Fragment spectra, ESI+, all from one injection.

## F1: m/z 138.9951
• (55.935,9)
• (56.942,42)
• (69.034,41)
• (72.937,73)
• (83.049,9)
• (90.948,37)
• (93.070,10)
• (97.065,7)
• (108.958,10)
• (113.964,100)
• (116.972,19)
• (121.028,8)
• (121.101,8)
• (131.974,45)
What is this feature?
Reads as inorganic or metal-containing ion. RT = 13.4 min

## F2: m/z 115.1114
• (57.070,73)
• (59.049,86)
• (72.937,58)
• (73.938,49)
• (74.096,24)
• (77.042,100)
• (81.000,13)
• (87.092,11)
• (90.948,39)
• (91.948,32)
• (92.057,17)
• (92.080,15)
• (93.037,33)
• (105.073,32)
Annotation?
C7H15O+; most likely C7H14O as [M+H]+. No structure assigned. Much of the strong signal is not assigned to this ion. RT = 13.4 min

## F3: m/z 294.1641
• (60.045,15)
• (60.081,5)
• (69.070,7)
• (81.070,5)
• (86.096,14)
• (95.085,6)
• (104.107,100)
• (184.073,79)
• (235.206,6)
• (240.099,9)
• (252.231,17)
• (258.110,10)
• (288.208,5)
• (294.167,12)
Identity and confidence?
Small ions: 104.107 C5H14NO+, 95.085 C7H11+, 86.096 C5H12N+, 69.070 C5H9+, 60.081 C3H10N+, 60.045 C2H6NO+. Often a marker: 104.107 (choline); isomers are possible. RT = 13.4 min

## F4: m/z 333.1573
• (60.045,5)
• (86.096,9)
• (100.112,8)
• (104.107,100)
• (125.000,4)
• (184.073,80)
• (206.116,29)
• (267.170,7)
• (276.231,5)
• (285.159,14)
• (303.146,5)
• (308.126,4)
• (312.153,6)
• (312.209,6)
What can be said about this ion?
Small ions: 104.107 C5H14NO+, 100.112 C6H14N+, 86.096 C5H12N+, 60.045 C2H6NO+. Often a marker: 104.107 (choline); isomers are possible. RT = 13.4 min

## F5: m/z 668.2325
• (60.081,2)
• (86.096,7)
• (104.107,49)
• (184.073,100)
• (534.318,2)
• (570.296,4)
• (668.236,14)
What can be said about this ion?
Small ions: 104.107 C5H14NO+, 86.096 C5H12N+. Often a marker: 104.107 (choline); isomers are possible. RT = 13.5 min

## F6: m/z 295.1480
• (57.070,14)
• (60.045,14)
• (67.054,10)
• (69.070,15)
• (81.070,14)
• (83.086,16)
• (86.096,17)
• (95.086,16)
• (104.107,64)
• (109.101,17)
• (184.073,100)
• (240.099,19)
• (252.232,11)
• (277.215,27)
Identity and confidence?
Small ions: 109.101 C8H13+, 104.107 C5H14NO+, 95.086 C7H11+, 86.096 C5H12N+, 83.086 C6H11+, 81.070 C6H9+, 69.070 C5H9+, 67.054 C5H7+, 60.045 C2H6NO+, 57.070 C4H9+. Often a marker: 104.107 (choline); isomers are possible. RT = 13.4 min

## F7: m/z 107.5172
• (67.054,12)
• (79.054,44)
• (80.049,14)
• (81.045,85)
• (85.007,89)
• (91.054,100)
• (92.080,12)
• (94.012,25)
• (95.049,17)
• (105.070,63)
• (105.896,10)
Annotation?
No annotation. RT = 13.3 min

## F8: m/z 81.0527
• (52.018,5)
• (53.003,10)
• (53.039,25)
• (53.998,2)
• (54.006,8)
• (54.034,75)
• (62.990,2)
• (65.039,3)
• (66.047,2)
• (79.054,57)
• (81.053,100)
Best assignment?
Not annotated. RT = 13.3 min

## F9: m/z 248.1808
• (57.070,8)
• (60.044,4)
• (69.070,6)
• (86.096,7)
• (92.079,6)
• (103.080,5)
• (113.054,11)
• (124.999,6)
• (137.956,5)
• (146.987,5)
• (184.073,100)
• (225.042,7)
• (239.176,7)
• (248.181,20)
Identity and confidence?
Small ions: 86.096 C5H12N+, 69.070 C5H9+, 57.070 C4H9+. RT = 13.4 min

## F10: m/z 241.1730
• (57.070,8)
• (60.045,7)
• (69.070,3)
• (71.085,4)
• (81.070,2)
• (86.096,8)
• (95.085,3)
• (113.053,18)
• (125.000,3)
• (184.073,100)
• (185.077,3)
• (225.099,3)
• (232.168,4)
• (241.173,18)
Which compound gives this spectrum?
Small ions: 86.096 C5H12N+, 57.070 C4H9+. RT = 13.3 min

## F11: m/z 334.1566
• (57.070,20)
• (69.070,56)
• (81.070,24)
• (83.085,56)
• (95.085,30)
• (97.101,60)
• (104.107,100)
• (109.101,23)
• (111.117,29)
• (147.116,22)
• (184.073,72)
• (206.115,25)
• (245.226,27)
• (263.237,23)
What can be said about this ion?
Small ions: 147.116 C11H15+, 111.117 C8H15+, 109.101 C8H13+, 104.107 C5H14NO+, 97.101 C7H13+, 95.085 C7H11+, 83.085 C6H11+, 81.070 C6H9+, 69.070 C5H9+, 57.070 C4H9+. Often a marker: 104.107 (choline); isomers are possible. RT = 13.4 min

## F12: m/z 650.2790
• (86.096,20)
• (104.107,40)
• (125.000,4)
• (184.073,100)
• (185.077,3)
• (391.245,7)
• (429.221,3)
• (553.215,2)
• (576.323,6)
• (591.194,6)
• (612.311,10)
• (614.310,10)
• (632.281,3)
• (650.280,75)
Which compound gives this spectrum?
Small ions: 104.107 C5H14NO+, 86.096 C5H12N+. Often a marker: 104.107 (choline); isomers are possible. RT = 13.3 min

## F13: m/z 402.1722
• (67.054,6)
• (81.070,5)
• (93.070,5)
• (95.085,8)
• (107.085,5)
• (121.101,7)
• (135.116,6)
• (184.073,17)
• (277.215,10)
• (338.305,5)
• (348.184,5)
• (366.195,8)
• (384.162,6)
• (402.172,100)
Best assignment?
Mass differences fit H2O to 384.162, HCl to 366.195. Small ions: 135.116 C10H15+, 121.101 C9H13+, 107.085 C8H11+, 95.085 C7H11+, 93.070 C7H9+, 81.070 C6H9+, 67.054 C5H7+. RT = 13.4 min

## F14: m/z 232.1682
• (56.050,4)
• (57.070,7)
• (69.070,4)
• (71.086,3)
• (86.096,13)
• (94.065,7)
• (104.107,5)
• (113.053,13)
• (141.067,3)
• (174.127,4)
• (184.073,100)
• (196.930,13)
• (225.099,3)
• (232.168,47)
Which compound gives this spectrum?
Small ions: 94.065 C6H8N+, 86.096 C5H12N+, 57.070 C4H9+. RT = 13.4 min

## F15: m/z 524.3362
• (60.081,2)
• (86.096,7) "C5H12N+"
• (104.107,67) "C5H14NO+"
• (184.073,100) "C5H15NO4P+"
• (506.360,8)
Identity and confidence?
C25H51NO8P+; most likely C25H50NO8P as [M+H]+. No structure assigned. Class: Glycerophospholipids. RT = 13.3 min

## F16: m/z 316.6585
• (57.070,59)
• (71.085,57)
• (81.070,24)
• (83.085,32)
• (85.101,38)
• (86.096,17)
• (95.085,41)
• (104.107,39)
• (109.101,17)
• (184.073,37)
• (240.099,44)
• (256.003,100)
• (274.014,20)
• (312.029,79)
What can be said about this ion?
Small ions: 109.101 C8H13+, 104.107 C5H14NO+, 95.085 C7H11+, 86.096 C5H12N+, 85.101 C6H13+, 83.085 C6H11+, 81.070 C6H9+, 71.085 C5H11+, 57.070 C4H9+. Often a marker: 104.107 (choline); isomers are possible. RT = 13.3 min

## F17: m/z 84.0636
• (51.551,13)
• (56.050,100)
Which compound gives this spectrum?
C4H7N2+; most likely C4H6N2 as [M+H]+. No structure assigned. What was isolated is the M+1 isotope of that ion. RT = 13.5 min

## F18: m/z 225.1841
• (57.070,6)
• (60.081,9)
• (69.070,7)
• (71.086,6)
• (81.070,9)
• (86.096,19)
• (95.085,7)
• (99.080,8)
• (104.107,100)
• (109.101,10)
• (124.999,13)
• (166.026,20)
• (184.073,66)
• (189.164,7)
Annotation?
Small ions: 109.101 C8H13+, 99.080 C6H11O+, 95.085 C7H11+, 81.070 C6H9+, 71.086 C5H11+, 69.070 C5H9+, 60.081 C3H10N+, 57.070 C4H9+. RT = 13.4 min

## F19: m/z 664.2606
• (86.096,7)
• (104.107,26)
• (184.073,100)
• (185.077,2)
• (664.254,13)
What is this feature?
Formula candidates: C36H39N3NaO8+ 0.55. Top candidate: [M+Na]+ of C36H39N3O8. Assuming C36H39N3NaO8+: assigned ions: 184.073 C10H11NNaO+, 104.107 C5H14NO+, 86.096 C5H12N+. RT = 13.4 min

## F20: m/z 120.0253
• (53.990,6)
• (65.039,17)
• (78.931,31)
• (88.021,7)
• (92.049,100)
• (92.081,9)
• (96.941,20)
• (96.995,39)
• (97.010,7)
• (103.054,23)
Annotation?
Unassigned. RT = 13.4 min

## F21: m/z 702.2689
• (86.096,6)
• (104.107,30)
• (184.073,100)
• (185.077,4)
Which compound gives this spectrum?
Small ions: 104.107 C5H14NO+, 86.096 C5H12N+. Often a marker: 104.107 (choline); isomers are possible. RT = 13.4 min

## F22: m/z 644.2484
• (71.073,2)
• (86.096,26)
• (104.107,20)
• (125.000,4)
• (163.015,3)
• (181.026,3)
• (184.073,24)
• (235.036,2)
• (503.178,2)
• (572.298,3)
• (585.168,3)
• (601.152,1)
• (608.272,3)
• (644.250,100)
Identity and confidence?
Mass differences fit HCl to 608.272. Small ions: 104.107 C5H14NO+, 86.096 C5H12N+. Often a marker: 104.107 (choline); isomers are possible. RT = 13.4 min

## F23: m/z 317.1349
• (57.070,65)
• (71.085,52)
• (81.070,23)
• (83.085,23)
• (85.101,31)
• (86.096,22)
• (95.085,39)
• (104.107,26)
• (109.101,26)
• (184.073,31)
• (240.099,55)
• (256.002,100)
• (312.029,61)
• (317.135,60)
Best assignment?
Small ions: 109.101 C8H13+, 104.107 C5H14NO+, 95.085 C7H11+, 86.096 C5H12N+, 85.101 C6H13+, 83.085 C6H11+, 81.070 C6H9+, 71.085 C5H11+, 57.070 C4H9+. Often a marker: 104.107 (choline); isomers are possible. RT = 13.5 min

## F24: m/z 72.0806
• (53.039,3)
• (55.054,55) "C4H7+ loss of NH3"
• (56.050,2) "C3H6N+ loss of CH4"
• (57.058,18)
• (70.065,2)
• (72.081,100) "precursor"
Which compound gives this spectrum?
Ion formula C4H10N+; adduct and structure open. RT = 13.3 min

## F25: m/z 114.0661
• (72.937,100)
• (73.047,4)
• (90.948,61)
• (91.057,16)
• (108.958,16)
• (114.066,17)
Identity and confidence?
Best ion formula, uncertain: C4H8N3O+. The call may need more than this one scan. Much of the strong signal is not assigned to this ion. RT = 13.4 min

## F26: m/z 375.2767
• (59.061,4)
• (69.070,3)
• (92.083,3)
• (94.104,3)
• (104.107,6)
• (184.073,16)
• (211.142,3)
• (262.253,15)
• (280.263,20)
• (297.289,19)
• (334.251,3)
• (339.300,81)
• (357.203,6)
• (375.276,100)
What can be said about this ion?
Mass differences fit HCl to 339.300. Small ions: 104.107 C5H14NO+, 59.061 C2H7N2+. RT = 13.4 min

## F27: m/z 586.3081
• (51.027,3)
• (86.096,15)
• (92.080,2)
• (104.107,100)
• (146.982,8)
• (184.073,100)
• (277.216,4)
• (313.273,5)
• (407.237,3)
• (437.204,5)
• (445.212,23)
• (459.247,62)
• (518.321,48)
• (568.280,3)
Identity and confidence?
Small ions: 104.107 C5H14NO+, 86.096 C5H12N+. Often a marker: 104.107 (choline); isomers are possible. RT = 13.4 min

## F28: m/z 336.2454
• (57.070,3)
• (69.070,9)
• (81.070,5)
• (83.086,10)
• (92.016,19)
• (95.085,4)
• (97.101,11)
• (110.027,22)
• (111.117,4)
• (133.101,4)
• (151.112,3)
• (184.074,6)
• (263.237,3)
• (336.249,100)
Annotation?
Small ions: 133.101 C10H13+, 111.117 C8H15+, 97.101 C7H13+, 95.085 C7H11+, 83.086 C6H11+, 81.070 C6H9+, 69.070 C5H9+, 57.070 C4H9+. RT = 13.4 min

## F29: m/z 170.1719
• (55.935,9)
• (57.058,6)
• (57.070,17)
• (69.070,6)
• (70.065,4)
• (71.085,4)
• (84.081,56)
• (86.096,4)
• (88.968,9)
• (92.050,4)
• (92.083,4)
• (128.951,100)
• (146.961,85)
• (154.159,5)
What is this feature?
Not annotated. RT = 13.4 min

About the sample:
Organism: Homo sapiens
Method: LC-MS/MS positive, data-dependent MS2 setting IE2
Material: serum
Dataset: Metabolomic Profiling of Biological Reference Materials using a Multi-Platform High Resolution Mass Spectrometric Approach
